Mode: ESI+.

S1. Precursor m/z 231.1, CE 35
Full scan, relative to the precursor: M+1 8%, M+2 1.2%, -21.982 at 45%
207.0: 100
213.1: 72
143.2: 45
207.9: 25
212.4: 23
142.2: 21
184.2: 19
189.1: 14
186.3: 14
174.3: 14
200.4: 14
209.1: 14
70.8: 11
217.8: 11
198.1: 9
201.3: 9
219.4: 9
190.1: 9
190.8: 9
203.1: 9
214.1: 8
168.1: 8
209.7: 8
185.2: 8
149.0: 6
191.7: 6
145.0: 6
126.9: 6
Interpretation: Ion formula probably C14H15OS+. This spectrum alone may not be enough to confirm it. RT = 11.5 min

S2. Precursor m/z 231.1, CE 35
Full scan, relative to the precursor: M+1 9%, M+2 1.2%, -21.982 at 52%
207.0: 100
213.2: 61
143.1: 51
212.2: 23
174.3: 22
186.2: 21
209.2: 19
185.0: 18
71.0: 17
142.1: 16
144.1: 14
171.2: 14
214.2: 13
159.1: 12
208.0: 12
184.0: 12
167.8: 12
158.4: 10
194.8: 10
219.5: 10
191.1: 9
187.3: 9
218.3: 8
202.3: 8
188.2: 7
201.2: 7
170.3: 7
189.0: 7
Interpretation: Ion formula probably C8H16NaO6+. This spectrum alone may not be enough to confirm it. RT = 11.5 min

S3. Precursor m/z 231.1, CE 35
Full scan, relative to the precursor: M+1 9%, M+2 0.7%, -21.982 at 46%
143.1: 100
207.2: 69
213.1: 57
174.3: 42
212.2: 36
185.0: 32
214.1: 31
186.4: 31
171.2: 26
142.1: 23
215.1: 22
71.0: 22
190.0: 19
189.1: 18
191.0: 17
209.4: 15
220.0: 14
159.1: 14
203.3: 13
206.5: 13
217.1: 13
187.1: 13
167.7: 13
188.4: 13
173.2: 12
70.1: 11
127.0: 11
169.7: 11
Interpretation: Ion formula probably C8H16NaO6+. This spectrum alone may not be enough to confirm it. RT = 11.6 min

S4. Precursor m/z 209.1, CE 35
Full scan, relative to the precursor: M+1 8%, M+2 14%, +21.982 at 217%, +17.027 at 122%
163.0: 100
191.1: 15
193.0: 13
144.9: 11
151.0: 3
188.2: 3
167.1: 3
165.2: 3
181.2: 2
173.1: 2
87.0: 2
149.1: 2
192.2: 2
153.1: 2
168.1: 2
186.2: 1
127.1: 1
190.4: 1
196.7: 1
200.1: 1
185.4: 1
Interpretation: Ion formula probably C8H17O6+. This spectrum alone may not be enough to confirm it. RT = 11.6 min

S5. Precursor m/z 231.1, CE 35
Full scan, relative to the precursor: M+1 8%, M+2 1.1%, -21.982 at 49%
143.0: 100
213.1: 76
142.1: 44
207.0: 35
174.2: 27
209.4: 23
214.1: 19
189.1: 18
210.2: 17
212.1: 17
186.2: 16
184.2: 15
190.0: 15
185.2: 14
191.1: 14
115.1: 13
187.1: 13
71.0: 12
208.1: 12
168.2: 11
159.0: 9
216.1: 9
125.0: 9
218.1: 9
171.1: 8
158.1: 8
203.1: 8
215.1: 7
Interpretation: Ion formula probably C14H15OS+. This spectrum alone may not be enough to confirm it. RT = 11.6 min

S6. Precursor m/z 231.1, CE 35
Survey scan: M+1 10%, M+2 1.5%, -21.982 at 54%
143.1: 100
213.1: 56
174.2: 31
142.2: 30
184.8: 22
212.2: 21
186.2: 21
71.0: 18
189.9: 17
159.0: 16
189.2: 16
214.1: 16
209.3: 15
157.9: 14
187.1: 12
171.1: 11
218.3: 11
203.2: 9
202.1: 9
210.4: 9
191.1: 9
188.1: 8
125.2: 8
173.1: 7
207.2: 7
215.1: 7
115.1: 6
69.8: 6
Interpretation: Ion formula probably C9H12N4NaO2+. This spectrum alone may not be enough to confirm it. RT = 11.6 min

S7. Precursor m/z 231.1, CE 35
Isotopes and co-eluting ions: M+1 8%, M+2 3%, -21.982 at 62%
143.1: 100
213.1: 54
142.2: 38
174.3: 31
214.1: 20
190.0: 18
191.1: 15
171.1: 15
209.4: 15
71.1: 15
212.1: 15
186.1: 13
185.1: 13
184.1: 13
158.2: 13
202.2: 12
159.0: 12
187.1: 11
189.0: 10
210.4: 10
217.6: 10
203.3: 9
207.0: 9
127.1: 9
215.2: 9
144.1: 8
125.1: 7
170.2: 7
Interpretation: Ion formula probably C14H15OS+. This spectrum alone may not be enough to confirm it. RT = 11.7 min

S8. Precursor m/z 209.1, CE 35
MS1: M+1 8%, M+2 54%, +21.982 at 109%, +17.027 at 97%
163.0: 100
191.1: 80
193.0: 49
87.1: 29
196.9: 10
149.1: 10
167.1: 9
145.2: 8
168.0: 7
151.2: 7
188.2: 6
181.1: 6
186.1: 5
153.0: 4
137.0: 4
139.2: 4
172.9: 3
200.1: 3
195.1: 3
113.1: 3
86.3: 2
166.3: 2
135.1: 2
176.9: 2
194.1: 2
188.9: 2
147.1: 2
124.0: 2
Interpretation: Ion formula probably C8H17O6+. This spectrum alone may not be enough to confirm it. RT = 11.8 min

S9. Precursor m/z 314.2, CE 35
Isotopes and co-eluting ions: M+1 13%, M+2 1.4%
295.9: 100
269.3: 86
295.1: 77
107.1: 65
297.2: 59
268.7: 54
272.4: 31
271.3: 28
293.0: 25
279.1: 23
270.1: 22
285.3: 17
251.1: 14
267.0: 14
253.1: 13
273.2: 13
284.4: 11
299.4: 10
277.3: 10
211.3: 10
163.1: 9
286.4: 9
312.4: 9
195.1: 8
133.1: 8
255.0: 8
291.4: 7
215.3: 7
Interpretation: Ion formula probably C12H28NO8+. This spectrum alone may not be enough to confirm it. RT = 12.0 min

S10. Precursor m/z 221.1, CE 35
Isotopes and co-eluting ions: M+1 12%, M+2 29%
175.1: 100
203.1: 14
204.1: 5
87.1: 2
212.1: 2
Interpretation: Ion formula probably C11H13N2O3+. This spectrum alone may not be enough to confirm it. RT = 12.1 min

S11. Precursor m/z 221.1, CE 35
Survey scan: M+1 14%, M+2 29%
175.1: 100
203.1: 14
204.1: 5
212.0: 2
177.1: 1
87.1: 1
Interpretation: Ion formula probably C11H13N2O3+. This spectrum alone may not be enough to confirm it. RT = 12.1 min

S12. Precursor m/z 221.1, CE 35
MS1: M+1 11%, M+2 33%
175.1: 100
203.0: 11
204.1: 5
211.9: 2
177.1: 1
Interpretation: Ion formula probably C11H13N2O3+. This spectrum alone may not be enough to confirm it. RT = 12.1 min

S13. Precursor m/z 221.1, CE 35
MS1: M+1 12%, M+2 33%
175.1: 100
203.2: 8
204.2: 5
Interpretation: Ion formula probably C11H13N2O3+. This spectrum alone may not be enough to confirm it. RT = 12.2 min

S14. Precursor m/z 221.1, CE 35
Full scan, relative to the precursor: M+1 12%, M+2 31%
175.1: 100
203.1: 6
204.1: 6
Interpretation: Ion formula probably C11H13N2O3+. This spectrum alone may not be enough to confirm it. RT = 12.2 min

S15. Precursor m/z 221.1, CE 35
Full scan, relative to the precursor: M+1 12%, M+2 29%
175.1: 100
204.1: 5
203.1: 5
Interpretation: Ion formula probably C11H13N2O3+. This spectrum alone may not be enough to confirm it. RT = 12.3 min

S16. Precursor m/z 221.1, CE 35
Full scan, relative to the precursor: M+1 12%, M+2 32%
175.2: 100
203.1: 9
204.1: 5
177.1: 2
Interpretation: Ion formula probably C11H13N2O3+. This spectrum alone may not be enough to confirm it. RT = 12.4 min

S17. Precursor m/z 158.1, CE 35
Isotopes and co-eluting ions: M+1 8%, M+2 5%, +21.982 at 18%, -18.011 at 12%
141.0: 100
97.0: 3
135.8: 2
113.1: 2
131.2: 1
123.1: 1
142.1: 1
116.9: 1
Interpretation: Ion formula probably C7H12NO3+. This spectrum alone may not be enough to confirm it. RT = 12.4 min

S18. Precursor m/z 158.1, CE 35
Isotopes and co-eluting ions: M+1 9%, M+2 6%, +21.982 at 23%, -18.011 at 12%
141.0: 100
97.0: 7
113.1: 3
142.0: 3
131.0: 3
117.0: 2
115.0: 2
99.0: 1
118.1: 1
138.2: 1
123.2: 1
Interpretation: Ion formula probably C7H12NO3+. This spectrum alone may not be enough to confirm it. RT = 12.5 min

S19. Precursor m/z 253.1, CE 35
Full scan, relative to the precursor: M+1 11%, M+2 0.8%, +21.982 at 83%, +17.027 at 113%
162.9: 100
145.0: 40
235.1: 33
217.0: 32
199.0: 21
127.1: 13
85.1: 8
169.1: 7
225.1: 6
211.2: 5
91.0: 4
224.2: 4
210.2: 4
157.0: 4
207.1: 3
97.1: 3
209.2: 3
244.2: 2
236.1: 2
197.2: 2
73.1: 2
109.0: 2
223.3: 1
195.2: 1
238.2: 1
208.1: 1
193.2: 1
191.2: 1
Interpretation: Ion formula probably C10H21O7+. This spectrum alone may not be enough to confirm it. RT = 13.0 min

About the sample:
Listed for the study as a whole: Medicago truncatula, blank sample
Acquired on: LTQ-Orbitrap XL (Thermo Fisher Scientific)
This injection: tissue: shoot; cultivar: Jemalong A17; treatment: 15N-labeled
Project: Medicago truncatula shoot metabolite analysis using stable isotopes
